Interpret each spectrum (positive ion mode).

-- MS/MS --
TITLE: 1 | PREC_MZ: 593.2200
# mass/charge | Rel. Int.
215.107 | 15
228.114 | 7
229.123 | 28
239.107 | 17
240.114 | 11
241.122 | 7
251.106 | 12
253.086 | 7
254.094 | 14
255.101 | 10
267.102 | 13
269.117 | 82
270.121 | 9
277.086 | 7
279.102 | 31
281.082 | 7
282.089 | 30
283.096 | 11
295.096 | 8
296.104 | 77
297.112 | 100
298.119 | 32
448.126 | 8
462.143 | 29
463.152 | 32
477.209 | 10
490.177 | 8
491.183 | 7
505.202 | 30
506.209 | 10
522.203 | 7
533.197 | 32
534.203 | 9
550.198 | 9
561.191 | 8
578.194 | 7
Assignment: The ion at 297.112 would be the monomer if this is a proton-bound dimer. Formula: undetermined. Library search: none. RT 5.5 min.

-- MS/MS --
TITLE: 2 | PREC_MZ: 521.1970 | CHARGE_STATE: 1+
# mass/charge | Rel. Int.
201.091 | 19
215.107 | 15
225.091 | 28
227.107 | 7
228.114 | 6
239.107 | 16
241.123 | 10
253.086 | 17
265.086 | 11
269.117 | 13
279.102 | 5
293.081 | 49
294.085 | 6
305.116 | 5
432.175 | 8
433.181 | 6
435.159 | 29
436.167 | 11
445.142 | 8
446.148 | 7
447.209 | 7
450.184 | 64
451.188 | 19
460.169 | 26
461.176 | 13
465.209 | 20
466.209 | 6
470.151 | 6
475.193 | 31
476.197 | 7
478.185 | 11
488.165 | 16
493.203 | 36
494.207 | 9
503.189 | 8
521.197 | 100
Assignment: Formula: undetermined. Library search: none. RT 5.5 min.

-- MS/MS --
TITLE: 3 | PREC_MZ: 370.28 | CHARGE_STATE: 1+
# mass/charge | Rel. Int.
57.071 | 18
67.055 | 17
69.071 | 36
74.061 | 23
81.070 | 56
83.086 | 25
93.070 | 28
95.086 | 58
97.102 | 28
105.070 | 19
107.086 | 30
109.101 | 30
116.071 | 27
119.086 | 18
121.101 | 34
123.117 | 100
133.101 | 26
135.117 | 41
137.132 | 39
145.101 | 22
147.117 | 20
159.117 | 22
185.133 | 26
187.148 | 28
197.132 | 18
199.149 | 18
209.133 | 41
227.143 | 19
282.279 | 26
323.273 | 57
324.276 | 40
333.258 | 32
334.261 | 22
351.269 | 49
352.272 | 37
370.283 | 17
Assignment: Best ion formula, uncertain: C25H37O2+. What was isolated is the M+1 isotope of that ion. (p = 0.57). RT 5.6 min.

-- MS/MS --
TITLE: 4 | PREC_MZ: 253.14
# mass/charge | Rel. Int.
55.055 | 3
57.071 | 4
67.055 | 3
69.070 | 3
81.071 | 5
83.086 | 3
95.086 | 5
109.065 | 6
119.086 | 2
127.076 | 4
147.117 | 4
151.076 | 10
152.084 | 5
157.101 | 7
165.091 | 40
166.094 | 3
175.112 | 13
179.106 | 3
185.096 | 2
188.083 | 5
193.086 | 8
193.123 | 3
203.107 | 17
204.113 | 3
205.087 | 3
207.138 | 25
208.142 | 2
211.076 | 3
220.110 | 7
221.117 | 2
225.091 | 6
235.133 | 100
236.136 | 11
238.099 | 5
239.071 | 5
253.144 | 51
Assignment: Low-mass fragments fit 81.071 C6H9+. Formula: undetermined. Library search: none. RT 5.6 min.

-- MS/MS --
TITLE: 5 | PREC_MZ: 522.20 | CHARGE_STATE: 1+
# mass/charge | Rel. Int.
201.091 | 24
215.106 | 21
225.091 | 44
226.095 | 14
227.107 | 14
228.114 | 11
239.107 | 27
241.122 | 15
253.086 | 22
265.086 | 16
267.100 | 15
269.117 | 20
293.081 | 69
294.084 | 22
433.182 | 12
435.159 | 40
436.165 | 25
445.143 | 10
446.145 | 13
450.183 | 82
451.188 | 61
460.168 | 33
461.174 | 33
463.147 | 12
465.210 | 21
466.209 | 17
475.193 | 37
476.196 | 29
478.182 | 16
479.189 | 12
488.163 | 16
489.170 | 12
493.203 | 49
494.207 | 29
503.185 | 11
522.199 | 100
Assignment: Formula: undetermined. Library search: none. RT 5.6 min.

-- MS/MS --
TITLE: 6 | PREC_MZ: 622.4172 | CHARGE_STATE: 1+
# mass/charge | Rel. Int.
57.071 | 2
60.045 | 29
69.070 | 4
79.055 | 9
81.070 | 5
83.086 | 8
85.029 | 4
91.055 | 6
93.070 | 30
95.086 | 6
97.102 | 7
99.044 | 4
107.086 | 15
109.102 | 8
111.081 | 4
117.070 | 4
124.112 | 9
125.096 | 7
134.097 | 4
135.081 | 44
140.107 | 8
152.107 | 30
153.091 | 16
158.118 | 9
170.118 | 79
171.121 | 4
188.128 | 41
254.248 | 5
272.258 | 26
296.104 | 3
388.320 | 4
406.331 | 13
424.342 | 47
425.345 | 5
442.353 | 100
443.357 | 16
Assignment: Low-mass fragments fit 107.086 C8H11+, 93.070 C7H9+, 60.045 C2H6NO+. Formula: undetermined. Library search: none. RT 5.6 min.

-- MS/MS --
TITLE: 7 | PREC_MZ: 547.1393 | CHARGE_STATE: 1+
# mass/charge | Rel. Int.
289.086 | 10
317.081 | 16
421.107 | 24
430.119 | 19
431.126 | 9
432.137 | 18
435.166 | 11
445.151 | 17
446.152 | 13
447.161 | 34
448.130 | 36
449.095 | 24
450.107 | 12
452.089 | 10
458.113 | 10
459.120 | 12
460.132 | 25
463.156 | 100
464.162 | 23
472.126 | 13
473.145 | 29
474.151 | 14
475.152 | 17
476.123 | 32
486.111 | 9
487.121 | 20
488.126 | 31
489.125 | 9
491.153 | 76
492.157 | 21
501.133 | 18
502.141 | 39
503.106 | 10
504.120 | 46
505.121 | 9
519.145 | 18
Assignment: Formula: undetermined. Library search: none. RT 5.5 min.

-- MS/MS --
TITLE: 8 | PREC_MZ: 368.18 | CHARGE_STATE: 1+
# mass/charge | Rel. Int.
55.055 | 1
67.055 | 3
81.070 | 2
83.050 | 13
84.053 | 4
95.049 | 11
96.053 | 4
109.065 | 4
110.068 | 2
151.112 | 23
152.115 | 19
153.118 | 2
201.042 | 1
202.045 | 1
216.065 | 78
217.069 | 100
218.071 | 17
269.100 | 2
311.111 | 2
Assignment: Low-mass fragments fit 95.049 C6H7O+, 83.050 C5H7O+. Formula: undetermined. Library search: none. RT 5.6 min.

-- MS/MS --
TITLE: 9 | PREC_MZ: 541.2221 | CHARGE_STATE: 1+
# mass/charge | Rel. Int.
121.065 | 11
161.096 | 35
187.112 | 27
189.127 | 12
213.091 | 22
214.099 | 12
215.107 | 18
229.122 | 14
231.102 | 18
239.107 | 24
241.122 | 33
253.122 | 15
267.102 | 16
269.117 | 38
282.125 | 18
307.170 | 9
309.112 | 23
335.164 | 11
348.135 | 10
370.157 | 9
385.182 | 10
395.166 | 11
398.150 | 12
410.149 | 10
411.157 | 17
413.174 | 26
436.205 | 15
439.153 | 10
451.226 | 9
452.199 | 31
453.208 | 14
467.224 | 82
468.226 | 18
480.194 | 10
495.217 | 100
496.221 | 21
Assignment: Formula: undetermined. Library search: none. RT 5.6 min.

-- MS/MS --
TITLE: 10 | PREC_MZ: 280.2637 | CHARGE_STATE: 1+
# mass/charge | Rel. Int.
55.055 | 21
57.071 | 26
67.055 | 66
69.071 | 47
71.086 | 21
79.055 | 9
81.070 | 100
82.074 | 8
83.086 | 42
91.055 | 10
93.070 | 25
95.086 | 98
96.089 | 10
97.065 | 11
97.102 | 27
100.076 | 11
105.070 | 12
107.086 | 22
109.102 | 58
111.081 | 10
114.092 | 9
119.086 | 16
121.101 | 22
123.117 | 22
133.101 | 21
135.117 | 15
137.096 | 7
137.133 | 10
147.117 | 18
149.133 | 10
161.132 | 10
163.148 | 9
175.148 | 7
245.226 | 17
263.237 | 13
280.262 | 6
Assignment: Low-mass fragments fit 95.086 C7H11+, 81.070 C6H9+, 67.055 C5H7+. Formula: undetermined. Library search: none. RT 5.5 min.

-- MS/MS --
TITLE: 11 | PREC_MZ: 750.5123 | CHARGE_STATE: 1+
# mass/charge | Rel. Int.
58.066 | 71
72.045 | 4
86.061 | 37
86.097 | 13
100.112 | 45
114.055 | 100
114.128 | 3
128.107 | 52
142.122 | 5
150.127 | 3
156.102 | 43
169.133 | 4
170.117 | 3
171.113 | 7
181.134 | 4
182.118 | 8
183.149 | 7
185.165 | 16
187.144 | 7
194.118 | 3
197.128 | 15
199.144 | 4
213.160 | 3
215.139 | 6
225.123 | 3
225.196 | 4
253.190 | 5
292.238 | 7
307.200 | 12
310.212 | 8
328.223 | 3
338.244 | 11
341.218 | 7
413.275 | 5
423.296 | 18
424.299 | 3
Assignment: Low-mass fragments fit 114.055 C5H8NO2+, 100.112 C6H14N+, 58.066 C3H8N+. Formula: undetermined. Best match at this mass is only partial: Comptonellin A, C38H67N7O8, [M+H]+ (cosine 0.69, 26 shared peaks). RT 5.6 min.

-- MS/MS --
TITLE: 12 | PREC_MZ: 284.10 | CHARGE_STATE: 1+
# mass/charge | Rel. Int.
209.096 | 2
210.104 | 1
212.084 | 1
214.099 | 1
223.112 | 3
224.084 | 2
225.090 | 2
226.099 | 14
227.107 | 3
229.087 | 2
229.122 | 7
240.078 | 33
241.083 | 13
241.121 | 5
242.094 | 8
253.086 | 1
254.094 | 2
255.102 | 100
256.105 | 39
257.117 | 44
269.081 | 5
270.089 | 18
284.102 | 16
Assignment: C17H15O4+; most likely C17H14O4 as [M+H]+. No structure assigned. What was isolated is the M+1 isotope of that ion. (p = 0.81). RT 5.6 min.

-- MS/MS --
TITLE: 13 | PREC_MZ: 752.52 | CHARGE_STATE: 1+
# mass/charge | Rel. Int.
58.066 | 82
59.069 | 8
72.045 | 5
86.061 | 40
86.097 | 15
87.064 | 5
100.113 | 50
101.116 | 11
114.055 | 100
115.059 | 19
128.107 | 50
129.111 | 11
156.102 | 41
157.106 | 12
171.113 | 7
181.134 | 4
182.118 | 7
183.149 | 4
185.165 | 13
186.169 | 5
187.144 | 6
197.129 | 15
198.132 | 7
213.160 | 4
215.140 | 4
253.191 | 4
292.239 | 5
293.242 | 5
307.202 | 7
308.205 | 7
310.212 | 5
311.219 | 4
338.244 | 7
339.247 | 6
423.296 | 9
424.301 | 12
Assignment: C38H68N7O8+; most likely C38H67N7O8 as [M+H]+. No structure assigned. What was isolated is the M+2 isotope of that ion. (p = 0.73). RT 5.5 min.

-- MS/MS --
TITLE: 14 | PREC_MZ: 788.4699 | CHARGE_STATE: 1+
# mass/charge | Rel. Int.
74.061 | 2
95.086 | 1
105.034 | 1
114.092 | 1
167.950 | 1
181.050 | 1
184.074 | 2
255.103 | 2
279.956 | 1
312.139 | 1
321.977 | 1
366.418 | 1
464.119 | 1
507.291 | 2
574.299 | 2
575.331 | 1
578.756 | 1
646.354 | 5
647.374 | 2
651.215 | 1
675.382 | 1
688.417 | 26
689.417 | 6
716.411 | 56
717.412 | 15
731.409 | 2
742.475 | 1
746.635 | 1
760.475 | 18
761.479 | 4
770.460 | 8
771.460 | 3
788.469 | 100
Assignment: Formula: undetermined. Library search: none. RT 5.5 min.

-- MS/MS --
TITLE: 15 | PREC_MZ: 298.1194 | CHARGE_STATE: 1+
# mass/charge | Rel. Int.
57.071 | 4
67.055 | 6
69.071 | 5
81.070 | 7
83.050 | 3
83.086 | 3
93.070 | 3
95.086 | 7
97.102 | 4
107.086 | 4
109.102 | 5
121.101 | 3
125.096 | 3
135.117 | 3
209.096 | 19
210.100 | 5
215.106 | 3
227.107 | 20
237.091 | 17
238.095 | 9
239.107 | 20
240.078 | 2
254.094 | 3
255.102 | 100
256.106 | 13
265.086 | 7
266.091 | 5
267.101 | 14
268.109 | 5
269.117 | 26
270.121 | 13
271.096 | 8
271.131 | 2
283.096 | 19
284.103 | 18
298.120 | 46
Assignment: Reads as metal adduct ion. (p = 0.54). RT 5.6 min.

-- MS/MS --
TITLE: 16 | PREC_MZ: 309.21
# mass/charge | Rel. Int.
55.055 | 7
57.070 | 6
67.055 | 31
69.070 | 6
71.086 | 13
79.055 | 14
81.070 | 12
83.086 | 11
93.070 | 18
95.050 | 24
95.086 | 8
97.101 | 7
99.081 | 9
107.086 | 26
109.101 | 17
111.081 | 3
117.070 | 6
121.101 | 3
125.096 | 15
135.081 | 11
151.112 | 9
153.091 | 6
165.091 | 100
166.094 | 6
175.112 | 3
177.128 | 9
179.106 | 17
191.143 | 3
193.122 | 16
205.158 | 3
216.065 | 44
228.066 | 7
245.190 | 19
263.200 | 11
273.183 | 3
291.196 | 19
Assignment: Low-mass fragments fit 107.086 C8H11+, 95.050 C6H7O+, 67.055 C5H7+. Formula: undetermined. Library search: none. RT 5.6 min.

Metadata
Organism or sample type: Euphorbiaceae
Acquired on: Q-Exactive Plus
Preparation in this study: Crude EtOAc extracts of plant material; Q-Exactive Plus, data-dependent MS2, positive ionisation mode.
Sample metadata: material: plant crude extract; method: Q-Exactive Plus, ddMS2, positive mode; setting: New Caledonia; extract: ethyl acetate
Project: New Caledonian Euphorbiaceae part1
Repository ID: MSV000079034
